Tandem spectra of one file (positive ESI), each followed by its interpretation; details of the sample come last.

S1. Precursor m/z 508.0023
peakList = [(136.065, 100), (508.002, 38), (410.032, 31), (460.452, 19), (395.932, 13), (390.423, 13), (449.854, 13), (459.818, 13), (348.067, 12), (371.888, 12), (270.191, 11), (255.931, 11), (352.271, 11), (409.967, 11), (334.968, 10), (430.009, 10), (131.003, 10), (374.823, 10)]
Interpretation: Tentative composition C10H17N5O13P3+. Confidence 0.66. Eluted at 1.0 min.

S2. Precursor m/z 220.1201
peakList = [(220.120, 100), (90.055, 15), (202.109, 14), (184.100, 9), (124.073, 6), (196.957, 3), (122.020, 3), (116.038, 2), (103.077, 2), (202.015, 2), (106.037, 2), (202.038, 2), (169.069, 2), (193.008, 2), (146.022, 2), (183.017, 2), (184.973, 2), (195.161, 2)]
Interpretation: [M+H]+ of C9H17NO5, probably pantothenic acid, CC(C)(CO)C(O)C(=O)NCCC(=O)O. Class: Organooxygen compounds. A better scan would help confirm this. Confidence 0.87. Eluted at 1.5 min.
Chance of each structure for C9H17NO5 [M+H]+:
pantothenic acid, CC(C)(CO)C(O)C(=O)NCCC(=O)O: 87%
something else: 13%

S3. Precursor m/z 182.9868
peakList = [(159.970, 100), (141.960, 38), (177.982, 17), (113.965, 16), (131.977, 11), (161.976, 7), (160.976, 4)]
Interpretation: Likely inorganic or metal-containing ion. Confidence 0.80. Eluted at 1.3 min.

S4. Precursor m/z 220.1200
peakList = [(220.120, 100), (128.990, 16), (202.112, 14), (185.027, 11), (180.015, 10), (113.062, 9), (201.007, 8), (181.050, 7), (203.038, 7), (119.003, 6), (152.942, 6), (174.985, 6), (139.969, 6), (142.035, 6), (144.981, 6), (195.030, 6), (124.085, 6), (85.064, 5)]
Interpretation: Tentative composition C9H18NO5+. A better scan would help confirm this. Eluted at 1.5 min.

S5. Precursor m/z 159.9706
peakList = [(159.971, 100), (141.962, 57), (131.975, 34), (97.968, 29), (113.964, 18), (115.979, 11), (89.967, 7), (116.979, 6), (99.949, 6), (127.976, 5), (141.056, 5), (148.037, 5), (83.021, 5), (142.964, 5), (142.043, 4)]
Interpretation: Likely inorganic or metal-containing ion. Confidence 0.80. Eluted at 1.2 min.

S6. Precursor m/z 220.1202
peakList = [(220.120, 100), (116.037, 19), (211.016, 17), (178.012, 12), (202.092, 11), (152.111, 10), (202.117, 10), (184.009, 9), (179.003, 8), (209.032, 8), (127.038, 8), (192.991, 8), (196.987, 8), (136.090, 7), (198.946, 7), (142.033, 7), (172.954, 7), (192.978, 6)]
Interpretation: Ion formula C9H18NO5+; adduct and structure open. A better scan would help confirm this. Eluted at 1.5 min.

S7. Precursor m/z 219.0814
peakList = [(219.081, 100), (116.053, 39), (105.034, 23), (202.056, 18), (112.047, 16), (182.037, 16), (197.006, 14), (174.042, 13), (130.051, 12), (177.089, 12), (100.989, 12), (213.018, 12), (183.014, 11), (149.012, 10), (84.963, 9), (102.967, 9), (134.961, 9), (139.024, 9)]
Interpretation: Tentative composition C8H15N2O3S+. A better scan would help confirm this. Eluted at 1.3 min.

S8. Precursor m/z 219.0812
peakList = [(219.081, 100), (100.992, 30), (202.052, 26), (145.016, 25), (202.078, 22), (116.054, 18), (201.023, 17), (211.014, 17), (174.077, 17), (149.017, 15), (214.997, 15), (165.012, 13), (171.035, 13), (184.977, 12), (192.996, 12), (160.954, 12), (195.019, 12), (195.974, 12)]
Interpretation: Ion formula C8H15N2O3S+; adduct and structure open. A better scan would help confirm this. Eluted at 1.1 min.

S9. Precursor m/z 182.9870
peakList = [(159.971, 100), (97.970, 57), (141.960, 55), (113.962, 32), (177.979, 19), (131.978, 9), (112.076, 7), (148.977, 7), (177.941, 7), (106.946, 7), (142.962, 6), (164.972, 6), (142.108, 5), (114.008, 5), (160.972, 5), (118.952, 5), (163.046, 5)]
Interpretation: Likely inorganic or metal-containing ion. Confidence 0.80. Eluted at 0.6 min.

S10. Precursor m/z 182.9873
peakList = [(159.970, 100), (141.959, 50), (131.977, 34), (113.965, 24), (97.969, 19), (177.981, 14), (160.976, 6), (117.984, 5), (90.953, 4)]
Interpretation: Likely inorganic or metal-containing ion. Confidence 0.80. Eluted at 0.8 min.

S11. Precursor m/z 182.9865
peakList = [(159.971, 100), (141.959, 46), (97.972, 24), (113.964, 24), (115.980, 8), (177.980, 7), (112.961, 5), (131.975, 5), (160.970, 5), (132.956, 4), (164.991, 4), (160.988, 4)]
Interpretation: Likely inorganic or metal-containing ion. Confidence 0.80. Eluted at 1.4 min.

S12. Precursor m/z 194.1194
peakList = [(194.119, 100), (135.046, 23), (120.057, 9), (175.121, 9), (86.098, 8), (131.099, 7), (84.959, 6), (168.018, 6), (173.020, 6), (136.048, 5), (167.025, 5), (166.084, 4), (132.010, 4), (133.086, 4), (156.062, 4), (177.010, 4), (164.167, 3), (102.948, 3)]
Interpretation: Tentative composition C11H16NO2+. A better scan would help confirm this. Eluted at 1.5 min.

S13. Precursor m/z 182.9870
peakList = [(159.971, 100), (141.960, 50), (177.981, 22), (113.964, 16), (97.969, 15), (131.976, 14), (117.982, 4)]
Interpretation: Likely inorganic or metal-containing ion. Confidence 0.80. Eluted at 1.3 min.

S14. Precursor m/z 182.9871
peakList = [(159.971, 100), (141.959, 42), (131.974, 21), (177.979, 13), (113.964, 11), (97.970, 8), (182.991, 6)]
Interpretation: Likely inorganic or metal-containing ion. Confidence 0.80. Eluted at 0.8 min.

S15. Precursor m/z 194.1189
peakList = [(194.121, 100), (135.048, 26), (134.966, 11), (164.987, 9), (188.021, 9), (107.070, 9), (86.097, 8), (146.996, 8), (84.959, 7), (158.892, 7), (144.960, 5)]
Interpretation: Ion formula C11H16NO2+; adduct and structure open. A better scan would help confirm this. Eluted at 1.5 min.

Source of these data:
Source: Mus musculus
MS platform: maXis
Study design: Metabolomics of a mouse model of autism induced by maternal immune stimulation (poly I:C) in pregnant mice, with offspring or dams carrying or not Streptococcus colonization. Many tissues and biofluids (feces, brain, liver, placenta, intestine, serum, urine) were sampled.
Run details: material: brain; treatment: poly I:C, Streptococcus
Project: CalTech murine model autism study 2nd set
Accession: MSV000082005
